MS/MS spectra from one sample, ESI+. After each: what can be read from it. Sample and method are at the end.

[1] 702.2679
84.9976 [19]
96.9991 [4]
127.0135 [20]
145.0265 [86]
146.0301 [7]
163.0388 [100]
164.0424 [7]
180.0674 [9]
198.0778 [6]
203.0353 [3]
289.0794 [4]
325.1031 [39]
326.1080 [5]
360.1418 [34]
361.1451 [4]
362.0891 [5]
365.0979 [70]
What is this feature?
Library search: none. No formula scored well. It comes off at 0.3 min.

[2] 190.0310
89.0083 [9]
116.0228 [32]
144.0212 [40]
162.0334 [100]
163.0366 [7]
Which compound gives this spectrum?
Likely calcium adduct ion: CaC6H13NOCl+. Estimated probability 0.62. It comes off at 1.4 min.

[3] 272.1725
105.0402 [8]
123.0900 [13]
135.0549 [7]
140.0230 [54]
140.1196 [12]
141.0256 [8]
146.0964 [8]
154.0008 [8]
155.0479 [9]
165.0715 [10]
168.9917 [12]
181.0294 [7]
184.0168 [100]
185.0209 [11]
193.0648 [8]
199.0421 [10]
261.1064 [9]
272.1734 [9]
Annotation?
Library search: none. No formula scored well. Fragments with one fitting formula: 146.0964 C10H12N+, 135.0549 C7H7N2O+. It comes off at 2.6 min.

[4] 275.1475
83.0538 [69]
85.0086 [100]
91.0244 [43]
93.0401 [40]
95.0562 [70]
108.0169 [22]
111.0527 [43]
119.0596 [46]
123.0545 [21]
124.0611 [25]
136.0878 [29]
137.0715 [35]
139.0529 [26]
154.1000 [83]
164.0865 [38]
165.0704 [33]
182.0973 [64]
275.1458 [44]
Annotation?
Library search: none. No formula scored well. It comes off at 2.7 min.

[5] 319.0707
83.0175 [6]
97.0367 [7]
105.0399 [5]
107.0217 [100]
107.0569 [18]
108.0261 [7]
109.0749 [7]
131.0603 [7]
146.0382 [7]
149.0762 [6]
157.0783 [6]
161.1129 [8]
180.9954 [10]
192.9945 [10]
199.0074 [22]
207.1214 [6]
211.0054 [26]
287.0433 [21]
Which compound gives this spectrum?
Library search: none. No formula scored well. Mass differences fit CH4O to 287.0433. Fragments with one fitting formula: 131.0603 C8H7N2+. It comes off at 2.7 min.

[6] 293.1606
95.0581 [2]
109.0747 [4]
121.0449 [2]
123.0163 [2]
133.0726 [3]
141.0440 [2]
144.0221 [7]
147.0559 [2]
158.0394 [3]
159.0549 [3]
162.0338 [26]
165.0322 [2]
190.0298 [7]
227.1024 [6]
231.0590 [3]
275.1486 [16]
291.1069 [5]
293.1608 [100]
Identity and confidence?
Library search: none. No formula scored well. Mass differences fit H2O to 275.1486. Fragments with one fitting formula: 159.0549 C9H7N2O+. It comes off at 2.7 min.

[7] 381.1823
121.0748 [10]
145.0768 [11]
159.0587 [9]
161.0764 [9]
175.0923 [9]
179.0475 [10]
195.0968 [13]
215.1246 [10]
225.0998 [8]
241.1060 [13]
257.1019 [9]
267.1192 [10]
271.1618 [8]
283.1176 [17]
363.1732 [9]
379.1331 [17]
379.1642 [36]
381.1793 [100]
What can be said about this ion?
Ion formula C22H25N2O4+; adduct and structure open. A better scan would help confirm this. It comes off at 2.9 min.

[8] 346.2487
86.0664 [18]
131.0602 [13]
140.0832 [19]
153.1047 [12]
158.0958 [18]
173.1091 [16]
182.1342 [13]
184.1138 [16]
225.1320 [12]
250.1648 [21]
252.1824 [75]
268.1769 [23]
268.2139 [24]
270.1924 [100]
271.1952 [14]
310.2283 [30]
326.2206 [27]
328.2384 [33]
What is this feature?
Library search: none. No formula scored well. Mass differences fit H2O to 328.2384. Fragments with one fitting formula: 131.0602 C8H7N2+. It comes off at 3.0 min.

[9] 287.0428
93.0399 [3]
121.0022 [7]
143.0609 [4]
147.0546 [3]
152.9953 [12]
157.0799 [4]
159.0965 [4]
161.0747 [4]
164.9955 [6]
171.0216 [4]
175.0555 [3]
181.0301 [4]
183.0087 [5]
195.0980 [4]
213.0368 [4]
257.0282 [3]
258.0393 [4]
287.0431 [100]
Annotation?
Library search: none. No formula scored well. Fragments with one fitting formula: 143.0609 C9H7N2+. It comes off at 3.1 min.

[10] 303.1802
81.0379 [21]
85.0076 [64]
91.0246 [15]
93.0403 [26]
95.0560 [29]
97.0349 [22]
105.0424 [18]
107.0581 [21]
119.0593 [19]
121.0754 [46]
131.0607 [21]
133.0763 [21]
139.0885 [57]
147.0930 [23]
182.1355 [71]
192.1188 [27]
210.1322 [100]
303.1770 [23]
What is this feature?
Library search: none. No formula scored well. Fragments with one fitting formula: 133.0763 C8H9N2+, 131.0607 C8H7N2+. It comes off at 3.1 min.

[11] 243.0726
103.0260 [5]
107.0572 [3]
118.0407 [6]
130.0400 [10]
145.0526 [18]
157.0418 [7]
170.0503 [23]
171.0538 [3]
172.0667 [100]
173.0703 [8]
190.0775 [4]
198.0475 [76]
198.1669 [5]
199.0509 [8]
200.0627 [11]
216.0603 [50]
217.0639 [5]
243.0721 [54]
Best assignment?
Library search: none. No formula scored well. Mass differences fit HCN to 216.0603. It comes off at 3.1 min.

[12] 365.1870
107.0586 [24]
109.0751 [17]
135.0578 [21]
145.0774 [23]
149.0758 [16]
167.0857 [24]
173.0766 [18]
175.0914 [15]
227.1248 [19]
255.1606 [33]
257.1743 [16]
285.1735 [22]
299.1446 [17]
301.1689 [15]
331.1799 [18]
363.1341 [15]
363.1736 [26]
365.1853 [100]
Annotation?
Likely formula C22H24N2O3 ([M+H]+, ion C22H25N2O3+). It comes off at 3.2 min.

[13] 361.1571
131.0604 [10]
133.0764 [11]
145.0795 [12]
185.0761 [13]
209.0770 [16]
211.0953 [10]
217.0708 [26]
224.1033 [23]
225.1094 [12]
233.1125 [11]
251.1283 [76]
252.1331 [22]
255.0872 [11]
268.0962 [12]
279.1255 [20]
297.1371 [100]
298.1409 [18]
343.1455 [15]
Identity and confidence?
Likely formula C19H21FN2O4 ([M+H]+, ion C19H22FN2O4+). A better scan would help confirm this. Estimated probability 0.80. It comes off at 3.3 min.
Annotated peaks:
m/z 131.0604 C8H7N2+
m/z 185.0761 C13H10F+
m/z 209.0770 C15H10F+
m/z 251.1283 C14H19O4+
m/z 268.0962 C16H14NO3+ (loss of C3H8FNO)
m/z 279.1255 C18H17NO2+•
m/z 297.1371 C15H20FNO4+•
m/z 343.1455 C19H20FN2O3+ (loss of H2O)
Possible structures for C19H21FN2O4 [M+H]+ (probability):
nadifloxacin, CC1CCc2c(N3CCC(O)CC3)c(F)cc3c(=O)c(C(=O)O)cn1c23, p=0.25
CC1C(=O)Cc2c(N3CCC(O)CC3)c(F)cc3c2N1C=CC3C(=O)O, p=0.05
not listed, p=0.70

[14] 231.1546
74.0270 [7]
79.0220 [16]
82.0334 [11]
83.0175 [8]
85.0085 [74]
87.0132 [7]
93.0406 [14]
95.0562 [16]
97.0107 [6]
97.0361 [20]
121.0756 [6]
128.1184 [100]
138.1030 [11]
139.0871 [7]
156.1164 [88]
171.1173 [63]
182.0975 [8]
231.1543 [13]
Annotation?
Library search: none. No formula scored well. Fragments with one fitting formula: 128.1184 C6H14N3+. It comes off at 3.3 min.

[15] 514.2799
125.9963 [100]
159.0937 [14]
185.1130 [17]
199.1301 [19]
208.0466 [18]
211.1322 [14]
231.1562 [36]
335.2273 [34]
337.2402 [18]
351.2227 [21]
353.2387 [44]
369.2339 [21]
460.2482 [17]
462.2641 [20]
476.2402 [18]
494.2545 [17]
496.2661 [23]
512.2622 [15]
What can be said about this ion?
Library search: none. No formula scored well. Mass differences fit 3 H2O to 460.2482. It comes off at 3.3 min.

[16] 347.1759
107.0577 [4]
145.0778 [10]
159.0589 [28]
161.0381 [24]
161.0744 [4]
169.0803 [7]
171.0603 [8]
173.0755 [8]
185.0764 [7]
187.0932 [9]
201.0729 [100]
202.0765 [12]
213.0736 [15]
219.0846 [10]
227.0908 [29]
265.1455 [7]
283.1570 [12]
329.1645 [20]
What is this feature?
Tentative composition C22H23N2O2+. Another ion of the same compound would help confirm this. Some main peaks are unassigned, so the spectrum may be mixed. It comes off at 3.6 min.

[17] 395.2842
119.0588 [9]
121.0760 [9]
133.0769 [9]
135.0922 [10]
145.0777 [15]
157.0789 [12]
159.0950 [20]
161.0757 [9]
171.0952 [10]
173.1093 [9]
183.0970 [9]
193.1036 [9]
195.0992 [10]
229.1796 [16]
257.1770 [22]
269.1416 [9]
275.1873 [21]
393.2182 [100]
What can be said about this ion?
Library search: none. No formula scored well. Fragments with one fitting formula: 121.0760 C7H9N2+. It comes off at 3.6 min.

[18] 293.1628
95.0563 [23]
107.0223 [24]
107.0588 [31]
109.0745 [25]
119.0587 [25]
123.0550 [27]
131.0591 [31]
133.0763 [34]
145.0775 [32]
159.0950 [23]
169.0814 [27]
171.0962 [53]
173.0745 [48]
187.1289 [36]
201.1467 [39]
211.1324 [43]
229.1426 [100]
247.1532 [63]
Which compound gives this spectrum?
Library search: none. No formula scored well. Fragments with one fitting formula: 133.0763 C8H9N2+, 123.0550 C6H7N2O+. It comes off at 3.6 min.

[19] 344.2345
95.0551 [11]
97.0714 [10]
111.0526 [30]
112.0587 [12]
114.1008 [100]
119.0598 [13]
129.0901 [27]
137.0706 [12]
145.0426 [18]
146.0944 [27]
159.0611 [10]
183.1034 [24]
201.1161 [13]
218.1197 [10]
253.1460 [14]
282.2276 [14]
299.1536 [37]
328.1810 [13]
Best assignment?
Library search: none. No formula scored well. Fragments with one fitting formula: 137.0706 C7H9N2O+. It comes off at 3.7 min.

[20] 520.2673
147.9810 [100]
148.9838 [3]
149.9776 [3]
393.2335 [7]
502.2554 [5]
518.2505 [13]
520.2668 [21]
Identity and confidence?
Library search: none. Ranked ion formulas (unconfirmed): C27H42N3O3S2+ (score 0.21, explains 63%). It comes off at 3.7 min.

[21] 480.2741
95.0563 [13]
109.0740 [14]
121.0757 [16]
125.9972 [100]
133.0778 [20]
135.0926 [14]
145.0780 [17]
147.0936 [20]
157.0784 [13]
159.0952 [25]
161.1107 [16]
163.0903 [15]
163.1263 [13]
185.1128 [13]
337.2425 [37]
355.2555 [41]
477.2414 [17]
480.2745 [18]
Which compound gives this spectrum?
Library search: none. No formula scored well. Fragments with one fitting formula: 121.0757 C7H9N2+. It comes off at 3.7 min.

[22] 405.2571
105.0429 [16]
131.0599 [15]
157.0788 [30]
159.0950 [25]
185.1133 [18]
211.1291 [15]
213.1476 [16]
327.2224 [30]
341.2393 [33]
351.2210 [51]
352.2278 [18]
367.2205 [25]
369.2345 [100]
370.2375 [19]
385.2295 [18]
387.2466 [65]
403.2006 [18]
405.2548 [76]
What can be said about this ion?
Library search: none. No formula scored well. Mass differences fit H2O to 387.2466, 2 H2O to 369.2345, CH2O2 + H2O to 341.2393. Fragments with one fitting formula: 131.0599 C8H7N2+. It comes off at 3.8 min.

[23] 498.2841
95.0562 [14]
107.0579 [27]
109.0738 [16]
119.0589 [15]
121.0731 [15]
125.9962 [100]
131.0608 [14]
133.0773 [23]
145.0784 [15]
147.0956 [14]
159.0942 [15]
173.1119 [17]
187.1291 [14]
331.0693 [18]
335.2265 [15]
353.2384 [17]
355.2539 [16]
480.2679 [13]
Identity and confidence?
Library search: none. No formula scored well. Fragments with one fitting formula: 131.0608 C8H7N2+. It comes off at 3.8 min.

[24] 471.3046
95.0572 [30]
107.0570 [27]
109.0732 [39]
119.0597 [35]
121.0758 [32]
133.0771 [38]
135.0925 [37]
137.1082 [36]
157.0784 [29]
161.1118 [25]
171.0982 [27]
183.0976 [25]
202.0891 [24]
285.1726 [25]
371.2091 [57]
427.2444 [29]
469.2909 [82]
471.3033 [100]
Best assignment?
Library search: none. No formula scored well. Fragments with one fitting formula: 121.0758 C7H9N2+. It comes off at 3.8 min.

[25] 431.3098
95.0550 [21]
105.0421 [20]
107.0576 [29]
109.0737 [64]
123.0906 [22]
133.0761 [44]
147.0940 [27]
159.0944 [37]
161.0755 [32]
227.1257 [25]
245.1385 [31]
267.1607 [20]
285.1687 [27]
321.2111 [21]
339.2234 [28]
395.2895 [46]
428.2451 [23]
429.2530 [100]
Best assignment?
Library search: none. No formula scored well. Fragments with one fitting formula: 133.0761 C8H9N2+. It comes off at 3.8 min.

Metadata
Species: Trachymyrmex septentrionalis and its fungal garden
Acquired on: impact HD
Study design: Extracts of Trachymyrmex septentrionalis fungus gardens were collected on sampling trips in New Jersey (2017) and North Carolina (2019) and profiled by LC-MS/MS. The design is observational, comparing sampling region and garden chamber, with blanks, QC and standards included.
Extract: dichloromethane:methanol 2:1
Chamber: top
Material: fungus garden
Latitude and longitude as deposited: 39.72 N, 74.69 W
Title: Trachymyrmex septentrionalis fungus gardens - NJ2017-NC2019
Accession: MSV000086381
